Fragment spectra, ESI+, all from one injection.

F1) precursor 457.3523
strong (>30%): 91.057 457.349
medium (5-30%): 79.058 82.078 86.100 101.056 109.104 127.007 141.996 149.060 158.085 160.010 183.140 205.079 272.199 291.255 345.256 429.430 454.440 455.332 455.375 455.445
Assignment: Unknown. Elutes at 323 s.

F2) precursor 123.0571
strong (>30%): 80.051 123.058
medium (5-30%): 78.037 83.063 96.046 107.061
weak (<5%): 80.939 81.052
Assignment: Mass differences fit HCN to 96.046, HNCO to 80.051. Fragments with one fitting formula: 96.046 C5H6NO+. Elutes at 323 s.

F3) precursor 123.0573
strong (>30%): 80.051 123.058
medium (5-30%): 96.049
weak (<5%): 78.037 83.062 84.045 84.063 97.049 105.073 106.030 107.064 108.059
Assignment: Mass differences fit HNCO to 80.051. Fragments with one fitting formula: 80.051 C5H6N+. Elutes at 324 s.

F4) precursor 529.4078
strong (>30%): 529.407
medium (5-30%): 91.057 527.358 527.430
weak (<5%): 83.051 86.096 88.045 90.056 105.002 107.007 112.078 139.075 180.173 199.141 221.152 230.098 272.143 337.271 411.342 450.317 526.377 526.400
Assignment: Fragments with one fitting formula: 90.056 C3H8NO2+, 86.096 C5H12N+. Elutes at 324 s.

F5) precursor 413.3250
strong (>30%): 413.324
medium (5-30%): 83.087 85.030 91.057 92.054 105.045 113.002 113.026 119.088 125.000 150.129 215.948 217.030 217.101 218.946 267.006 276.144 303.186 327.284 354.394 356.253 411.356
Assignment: Fragments with one fitting formula: 150.129 C10H16N+, 85.030 C4H5O2+, 83.087 C6H11+. Elutes at 325 s.

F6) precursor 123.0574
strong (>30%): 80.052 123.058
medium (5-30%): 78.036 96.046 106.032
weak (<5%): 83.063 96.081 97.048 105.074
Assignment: Mass differences fit HCN to 96.046, HNCO to 80.052, CH3NO to 78.036. Elutes at 325 s.

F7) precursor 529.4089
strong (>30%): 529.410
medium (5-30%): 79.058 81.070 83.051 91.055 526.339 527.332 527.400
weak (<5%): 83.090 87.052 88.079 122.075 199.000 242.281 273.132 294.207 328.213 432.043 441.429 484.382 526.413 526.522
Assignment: Fragments with one fitting formula: 83.051 C5H7O+, 81.070 C6H9+. Elutes at 326 s.

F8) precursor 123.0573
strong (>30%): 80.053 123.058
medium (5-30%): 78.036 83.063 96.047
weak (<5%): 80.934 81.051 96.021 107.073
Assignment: Mass differences fit HCN to 96.047, CH3NO to 78.036. Elutes at 326 s.

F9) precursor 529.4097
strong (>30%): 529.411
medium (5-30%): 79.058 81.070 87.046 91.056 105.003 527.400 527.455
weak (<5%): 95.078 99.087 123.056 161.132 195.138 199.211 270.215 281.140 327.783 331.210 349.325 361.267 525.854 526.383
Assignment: Fragments with one fitting formula: 81.070 C6H9+. Elutes at 327 s.

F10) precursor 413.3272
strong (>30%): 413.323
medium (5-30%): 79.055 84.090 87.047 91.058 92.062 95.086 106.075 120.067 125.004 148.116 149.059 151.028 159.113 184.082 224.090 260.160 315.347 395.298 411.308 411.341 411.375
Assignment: Fragments with one fitting formula: 95.086 C7H11+, 79.055 C6H7+. Elutes at 327 s.

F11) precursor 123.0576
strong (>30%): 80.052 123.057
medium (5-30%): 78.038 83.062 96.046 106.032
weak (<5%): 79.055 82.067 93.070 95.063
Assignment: Mass differences fit HCN to 96.046, HNCO to 80.052. Fragments with one fitting formula: 96.046 C5H6NO+, 83.062 C4H7N2+. Elutes at 328 s.

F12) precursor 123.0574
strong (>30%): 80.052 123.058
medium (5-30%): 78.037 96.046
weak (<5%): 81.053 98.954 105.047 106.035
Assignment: Mass differences fit HCN to 96.046, HNCO to 80.052. Fragments with one fitting formula: 96.046 C5H6NO+. Elutes at 329 s.

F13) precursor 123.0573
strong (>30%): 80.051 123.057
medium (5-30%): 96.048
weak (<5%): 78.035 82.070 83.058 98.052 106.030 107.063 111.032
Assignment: Mass differences fit HNCO to 80.051. Fragments with one fitting formula: 80.051 C5H6N+. Elutes at 331 s.

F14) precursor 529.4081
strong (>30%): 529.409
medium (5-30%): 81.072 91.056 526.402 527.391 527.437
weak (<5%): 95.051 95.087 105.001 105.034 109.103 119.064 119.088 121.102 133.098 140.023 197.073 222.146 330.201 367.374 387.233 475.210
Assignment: Fragments with one fitting formula: 121.102 C9H13+, 109.103 C8H13+, 95.087 C7H11+. Elutes at 331 s.

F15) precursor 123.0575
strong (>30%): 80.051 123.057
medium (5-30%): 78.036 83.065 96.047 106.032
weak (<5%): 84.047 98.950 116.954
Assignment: Mass differences fit HCN to 96.047, HNCO to 80.051, CH3NO to 78.036. Fragments with one fitting formula: 80.051 C5H6N+. Elutes at 332 s.

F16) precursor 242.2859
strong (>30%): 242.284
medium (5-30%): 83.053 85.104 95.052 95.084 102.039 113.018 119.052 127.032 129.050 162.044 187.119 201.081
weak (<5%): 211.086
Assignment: Ion formula probably C16H36N+. This scan alone may not settle the call. Much of the strong signal is not assigned to this ion. Elutes at 337 s.

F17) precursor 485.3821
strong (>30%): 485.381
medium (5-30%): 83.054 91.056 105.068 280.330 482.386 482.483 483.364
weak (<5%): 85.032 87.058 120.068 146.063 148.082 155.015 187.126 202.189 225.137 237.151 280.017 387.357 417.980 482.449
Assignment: No confident match or formula. Elutes at 337 s.

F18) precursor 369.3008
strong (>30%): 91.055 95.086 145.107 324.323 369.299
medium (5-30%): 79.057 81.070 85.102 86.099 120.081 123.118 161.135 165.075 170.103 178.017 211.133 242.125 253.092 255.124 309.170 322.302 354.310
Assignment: Fragments with one fitting formula: 123.118 C9H15+, 120.081 C8H10N+, 85.102 C6H13+. Possible markers: 120.081 (phenylalanine immonium). Elutes at 337 s.

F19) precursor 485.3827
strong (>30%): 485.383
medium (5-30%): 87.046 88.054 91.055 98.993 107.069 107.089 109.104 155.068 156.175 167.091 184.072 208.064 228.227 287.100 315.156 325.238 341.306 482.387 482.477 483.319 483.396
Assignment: Fragments with one fitting formula: 156.175 C10H22N+, 107.069 C4H11O3+, 91.055 C7H7+, 87.046 C4H7O2+. Possible markers: 91.055 (benzyl or tropylium). Elutes at 338 s.

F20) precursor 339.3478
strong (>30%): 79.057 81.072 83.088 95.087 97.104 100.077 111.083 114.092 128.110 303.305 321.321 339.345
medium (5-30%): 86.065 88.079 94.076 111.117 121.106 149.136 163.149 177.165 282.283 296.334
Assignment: Fragments with one fitting formula: 111.117 C8H15+, 100.077 C5H10NO+, 95.087 C7H11+, 81.072 C6H9+. Elutes at 339 s.

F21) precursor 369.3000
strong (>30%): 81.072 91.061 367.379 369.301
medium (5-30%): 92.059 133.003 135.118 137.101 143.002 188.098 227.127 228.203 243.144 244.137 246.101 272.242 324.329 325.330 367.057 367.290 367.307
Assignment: Fragments with one fitting formula: 135.118 C10H15+, 81.072 C6H9+. Elutes at 339 s.

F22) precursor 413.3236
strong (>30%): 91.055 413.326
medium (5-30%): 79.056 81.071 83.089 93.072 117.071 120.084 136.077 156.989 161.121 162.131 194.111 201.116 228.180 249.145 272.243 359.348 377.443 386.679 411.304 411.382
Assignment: Fragments with one fitting formula: 81.071 C6H9+, 79.056 C6H7+. Elutes at 339 s.

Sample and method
Organism or sample type: Mus musculus
Mass spectrometer: maXis
Preparation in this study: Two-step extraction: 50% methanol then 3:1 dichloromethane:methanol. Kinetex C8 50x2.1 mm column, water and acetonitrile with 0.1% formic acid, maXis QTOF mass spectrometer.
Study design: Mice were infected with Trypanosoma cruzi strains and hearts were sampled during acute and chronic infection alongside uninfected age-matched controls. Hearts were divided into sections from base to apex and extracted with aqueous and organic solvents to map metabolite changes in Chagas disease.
Run details: material: heart tissue; health: chronic Trypanosoma cruzi infection (Chagas disease)
Title: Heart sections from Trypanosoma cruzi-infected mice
